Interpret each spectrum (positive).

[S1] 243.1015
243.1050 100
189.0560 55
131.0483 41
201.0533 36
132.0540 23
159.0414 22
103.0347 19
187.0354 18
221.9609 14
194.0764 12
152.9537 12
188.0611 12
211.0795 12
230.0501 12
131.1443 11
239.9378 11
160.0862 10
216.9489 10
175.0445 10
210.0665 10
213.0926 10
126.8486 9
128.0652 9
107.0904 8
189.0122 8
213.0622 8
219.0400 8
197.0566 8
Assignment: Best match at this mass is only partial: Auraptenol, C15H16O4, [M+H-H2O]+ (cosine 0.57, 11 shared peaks). Formula candidates: C15H15O3+ 0.64. If C15H15O3+: peaks explained: 213.0926 C14H13O2+, 201.0533 C12H9O3+, 189.0560 C11H9O3+, 131.0483 C9H7O+. Precursor loses C3H6 to 201.0533. RT = 6.1 min

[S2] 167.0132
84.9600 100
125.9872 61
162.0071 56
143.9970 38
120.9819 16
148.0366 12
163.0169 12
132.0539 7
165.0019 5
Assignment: Reads as manganese adduct ion (MnC6H10NO+). Estimated probability 0.63. RT = 5.9 min

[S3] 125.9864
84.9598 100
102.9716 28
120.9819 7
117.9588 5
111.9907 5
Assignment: Reads as calcium adduct ion (CaC3H4NO2+). Estimated probability 0.65. RT = 6.5 min

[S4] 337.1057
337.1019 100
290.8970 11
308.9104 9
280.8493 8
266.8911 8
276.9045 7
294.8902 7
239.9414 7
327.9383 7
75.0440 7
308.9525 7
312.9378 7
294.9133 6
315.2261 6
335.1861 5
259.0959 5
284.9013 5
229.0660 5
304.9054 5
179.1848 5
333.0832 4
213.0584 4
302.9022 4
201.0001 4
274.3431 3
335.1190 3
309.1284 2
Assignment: Best ion formula, uncertain: C18H18NaO5+. A better scan would help confirm this. RT = 6.6 min

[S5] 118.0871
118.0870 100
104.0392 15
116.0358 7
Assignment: The ion is C5H12NO2+. RT = 6.0 min

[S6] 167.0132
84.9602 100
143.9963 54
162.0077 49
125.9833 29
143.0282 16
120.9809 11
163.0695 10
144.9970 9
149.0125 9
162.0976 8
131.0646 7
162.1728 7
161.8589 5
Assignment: Reads as calcium adduct ion (CaC5H7N2O2+). A better scan would help confirm this. Estimated probability 0.83. RT = 6.4 min

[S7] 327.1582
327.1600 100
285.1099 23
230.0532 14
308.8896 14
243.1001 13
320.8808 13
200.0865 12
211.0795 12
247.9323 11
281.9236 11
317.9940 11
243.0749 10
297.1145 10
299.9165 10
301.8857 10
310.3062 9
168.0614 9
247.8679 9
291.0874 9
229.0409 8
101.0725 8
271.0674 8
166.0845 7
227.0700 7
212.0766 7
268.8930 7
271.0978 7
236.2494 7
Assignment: Best ion formula, uncertain: C20H23O4+. A better scan would help confirm this. RT = 6.0 min

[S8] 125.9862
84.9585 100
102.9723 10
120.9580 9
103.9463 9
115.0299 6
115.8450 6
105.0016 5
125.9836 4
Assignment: Reads as calcium adduct ion (CaC3H4NO2+). A better scan would help confirm this. Estimated probability 0.84. RT = 5.9 min

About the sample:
Organism: Citrus sinensis
MS platform: maXis 4G
Preparation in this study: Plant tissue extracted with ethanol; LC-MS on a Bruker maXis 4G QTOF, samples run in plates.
Genotype: rootstock: Swingle
Hlb disease rating: 3
Material: Leaf
Strain: Valencia
Title: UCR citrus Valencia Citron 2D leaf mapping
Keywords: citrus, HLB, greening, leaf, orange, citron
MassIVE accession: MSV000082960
